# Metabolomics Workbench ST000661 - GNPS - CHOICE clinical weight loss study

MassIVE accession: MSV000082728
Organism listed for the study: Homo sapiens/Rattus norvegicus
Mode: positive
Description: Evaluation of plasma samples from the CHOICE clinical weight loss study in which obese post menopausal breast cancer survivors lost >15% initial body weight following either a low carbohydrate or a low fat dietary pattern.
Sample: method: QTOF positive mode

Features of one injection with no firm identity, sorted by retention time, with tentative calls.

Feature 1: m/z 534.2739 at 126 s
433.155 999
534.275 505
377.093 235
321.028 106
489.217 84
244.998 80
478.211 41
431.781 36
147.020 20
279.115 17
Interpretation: Candidate ion formulas, none certain: C29H41KN3O4+, score 0.46.

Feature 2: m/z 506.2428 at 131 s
377.091 999 C15H23O7P2+
489.216 995 C23H39O7P2+ (NH3 lost)
321.029 427 C11H15O7P2+
433.154 399 C19H31O7P2+ (C4H11N lost)
506.243 174 precursor
147.021 92 C5H8O3P+
175.016 25
241.062 24
244.999 15
375.901 13
487.660 12
165.032 11
254.985 10
Interpretation: C23H42NO7P2+; most likely C23H38O7P2 as [M+NH4]+. No structure assigned. (p = 0.81).
Structure candidates for C23H38O7P2 [M+NH4]+, most likely first: CC(C)(C)c1cc(C(C)(C)C)c(OP2OCC3(CO2)COP(=O)(O)OC3)c(C(C)(C)C)c1 (in silico), p=0.18 | something else, p=0.82

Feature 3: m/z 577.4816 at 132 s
577.482 999 precursor
559.471 244 C36H63O4+ (H2O lost)
428.757 209
391.355 59 C26H47O2+
375.366 52 C26H47O+
556.878 51
457.181 49
185.118 40 C10H17O3+
435.345 37 C27H47O4+
279.234 33 C18H31O2+
463.380 31 C29H51O4+
541.453 29
377.204 28
139.112 26 C9H15O+
575.639 23
399.326 21
541.476 20
121.103 20
Interpretation: Best ion formula, uncertain: C36H65O5+. (p = 0.87)

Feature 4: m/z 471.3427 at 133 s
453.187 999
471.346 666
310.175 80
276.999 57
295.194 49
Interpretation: Composition C28H48NaO4+; not identified further. Another ion of the same compound would help confirm this. Some main peaks are unassigned, so the spectrum may be mixed.

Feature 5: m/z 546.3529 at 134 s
546.354 999 precursor
487.280 363 C23H45NaO7P+ (C3H9N lost)
341.305 154 C21H41O3+
146.982 102 C2H5NaO4P+
86.097 10
285.280 9
544.634 8
544.612 7
505.200 7
363.285 6
57.077 6
Interpretation: Probably LPC 18:0, C26H54NO7P, as [M+Na]+. (p = 0.74)

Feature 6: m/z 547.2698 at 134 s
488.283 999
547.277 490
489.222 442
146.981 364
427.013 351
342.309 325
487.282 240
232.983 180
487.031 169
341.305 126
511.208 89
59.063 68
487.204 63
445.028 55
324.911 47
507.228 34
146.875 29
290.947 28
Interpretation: Best ion formula, uncertain: C25H45N2O7P2+. Another ion of the same compound would help confirm this.

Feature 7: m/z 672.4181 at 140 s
672.423 999 precursor
489.370 220
613.347 206 C30H55NaO9P+ (C3H9N lost)
613.372 109
508.160 47
612.317 39
478.189 38
478.220 38
487.276 34
146.980 31 C3HNO6+•
184.071 23
441.993 18
631.453 13
587.224 13
Interpretation: Tentatively the lipid PC 25:1;O (C33H64NO9P, [M+Na]+). (p = 0.70)

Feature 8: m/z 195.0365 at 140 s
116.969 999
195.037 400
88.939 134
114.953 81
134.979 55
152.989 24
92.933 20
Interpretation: Likely inorganic or metal-containing ion. (p = 0.80)

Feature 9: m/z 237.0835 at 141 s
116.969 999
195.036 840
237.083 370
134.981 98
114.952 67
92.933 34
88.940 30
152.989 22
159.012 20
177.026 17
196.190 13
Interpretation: Reads as calcium adduct ion (CaC8H21O3S+). (p = 0.93)

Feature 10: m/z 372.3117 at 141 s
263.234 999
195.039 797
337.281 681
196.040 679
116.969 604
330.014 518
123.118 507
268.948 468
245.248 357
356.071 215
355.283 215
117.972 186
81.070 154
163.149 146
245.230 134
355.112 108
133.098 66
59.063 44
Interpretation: Best ion formula, uncertain: C21H42NO4+.

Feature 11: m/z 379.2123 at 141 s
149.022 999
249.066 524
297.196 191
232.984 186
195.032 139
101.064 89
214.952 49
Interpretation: Best ion formula, uncertain: C21H31O6+. This scan alone may not settle the call.

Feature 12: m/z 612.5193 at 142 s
595.497 999 C36H67O6+ (NH3 lost)
577.482 803 C36H65O5+ (H2O + NH3 lost)
559.468 351
405.374 179 C27H49O2+
391.356 177 C26H47O2+
449.266 171
435.346 147
595.256 114
541.472 113
417.333 102
559.490 88
571.189 59
104.113 57
524.377 57
552.368 44
403.356 44
293.244 43
375.372 36
Interpretation: Best ion formula, uncertain: C36H70NO6+. Another ion of the same compound would help confirm this. (p = 0.89)

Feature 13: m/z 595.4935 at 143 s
577.482 999 C36H65O5+ (H2O lost)
595.495 744 precursor
559.474 620 C36H63O4+ (2 H2O lost)
401.194 457
435.346 144 C27H47O4+
405.376 129 C27H49O2+
391.361 129 C26H47O2+
279.237 86
185.119 83
541.458 78 C36H61O3+ (3 H2O lost)
403.354 72
417.331 63
273.224 43
375.352 42
577.533 37
104.110 37
535.214 36
463.378 36
Interpretation: C36H67O6+; most likely C36H66O6 as [M+H]+. No structure assigned. (p = 0.82).
Structure candidates for C36H66O6 [M+H]+, most likely first: CCCCCCC(O)CC=CCCCCCCC(C(=O)O)C(=CCC(O)CCCCCC)CCCCCCCC(=O)O, p=0.05 | CCCCCCC(O)CC=CCCCCCCC(C(=O)O)C(=CCCCCCCCCO)CCCCCCCC(=O)O, p=0.04 | something else, p=0.91

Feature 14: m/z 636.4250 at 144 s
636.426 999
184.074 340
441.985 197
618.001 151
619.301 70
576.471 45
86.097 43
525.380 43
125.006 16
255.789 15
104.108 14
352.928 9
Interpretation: Best ion formula, uncertain: C32H63NO9P+.

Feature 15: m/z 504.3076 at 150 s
461.265 999 C21H43NaO7P+ (C2H5N lost)
504.309 967 precursor
378.096 250
377.096 147
434.166 141
443.260 115
321.030 106
341.300 78
486.286 74
377.115 49
321.047 45
120.966 37
463.245 36
427.018 35
147.019 31
146.000 31
255.983 27
217.018 25
Interpretation: Probably LPE 18:0, C23H48NO7P, as [M+Na]+. This scan alone may not settle the call. (p = 0.77)

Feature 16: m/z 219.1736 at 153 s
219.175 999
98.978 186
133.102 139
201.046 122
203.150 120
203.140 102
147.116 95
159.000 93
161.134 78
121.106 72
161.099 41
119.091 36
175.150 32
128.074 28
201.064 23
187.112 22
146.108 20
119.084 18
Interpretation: Best ion formula, uncertain: C15H23O+.

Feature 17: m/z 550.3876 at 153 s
550.388 999 precursor
184.073 220 C5H15NO4P+
532.372 150
104.111 36
548.646 16
124.999 15
473.300 8
166.069 7
Interpretation: Tentatively the lipid LPC 20:1 or its isomer PC O-20:1 (C28H56NO7P, [M+H]+). This scan alone may not settle the call. (p = 0.62)

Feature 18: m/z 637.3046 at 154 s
637.306 999 precursor
581.244 867 C29H43O8P2+ (C4H8 lost)
525.182 286 C25H35O8P2+
337.024 102
393.087 99 C15H23O8P2+
469.119 65 C21H27O8P2+
635.287 14
239.047 12
147.117 9
Interpretation: Best ion formula, uncertain: C33H51O8P2+. Another ion of the same compound would help confirm this. (p = 0.76)

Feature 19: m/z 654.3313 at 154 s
637.306 999 C33H51O8P2+ (NH3 lost)
581.243 480 C29H43O8P2+ (C4H11N lost)
525.181 147 C25H35O8P2+
654.333 146 precursor
393.087 45 C15H23O8P2+
337.024 41
469.119 27
635.286 14
Interpretation: Tentatively CC(C)(C)c1ccc(OP2(=O)OCC3(CO2)COP(=O)(Oc2ccc(C(C)(C)C)cc2C(C)(C)C)OC3)c(C(C)(C)C)c1 (C33H50O8P2, [M+NH4]+). (p = 0.63).
Structure candidates for C33H50O8P2 [M+NH4]+, most likely first: CC(C)(C)c1ccc(OP2(=O)OCC3(CO2)COP(=O)(Oc2ccc(C(C)(C)C)cc2C(C)(C)C)OC3)c(C(C)(C)C)c1, p=0.63 | something else, p=0.37

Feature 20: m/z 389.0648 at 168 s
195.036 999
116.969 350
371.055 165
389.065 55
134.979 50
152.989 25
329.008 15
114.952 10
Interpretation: Possibly a dimer of the ion at 195.036. Precursor loses H2O to 371.055.

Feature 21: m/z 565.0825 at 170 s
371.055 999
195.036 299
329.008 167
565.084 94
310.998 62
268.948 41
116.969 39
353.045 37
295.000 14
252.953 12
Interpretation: Candidate ion formulas, none certain: C27H22N2O8PS+, score 0.10.

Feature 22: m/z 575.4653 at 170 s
575.469 999 precursor
557.462 485 C36H61O4+ (H2O lost)
403.358 156 C27H47O2+
433.161 118
461.363 99 C29H49O4+
539.453 90
377.094 83
389.339 77
521.441 69
321.025 48
305.258 43
247.216 35
425.338 29
389.348 28
277.221 27
195.034 26
445.380 24
517.249 19
Interpretation: Best ion formula, uncertain: C36H63O5+. This scan alone may not settle the call. (p = 0.78)

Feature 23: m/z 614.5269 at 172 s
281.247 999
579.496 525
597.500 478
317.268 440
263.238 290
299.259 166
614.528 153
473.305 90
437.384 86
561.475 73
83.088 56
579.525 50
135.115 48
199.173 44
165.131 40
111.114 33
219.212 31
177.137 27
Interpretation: Precursor loses NH3 to 597.500, H2O + NH3 to 579.496.

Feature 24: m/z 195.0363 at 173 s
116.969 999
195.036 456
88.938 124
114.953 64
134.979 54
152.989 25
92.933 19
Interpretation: Likely inorganic or metal-containing ion. (p = 0.80)

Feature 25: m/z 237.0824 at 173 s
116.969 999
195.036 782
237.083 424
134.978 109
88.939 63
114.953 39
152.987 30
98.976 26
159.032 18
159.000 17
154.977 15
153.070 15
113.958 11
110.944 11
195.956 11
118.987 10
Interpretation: Reads as calcium adduct ion (CaC8H21O3S+). (p = 0.93)
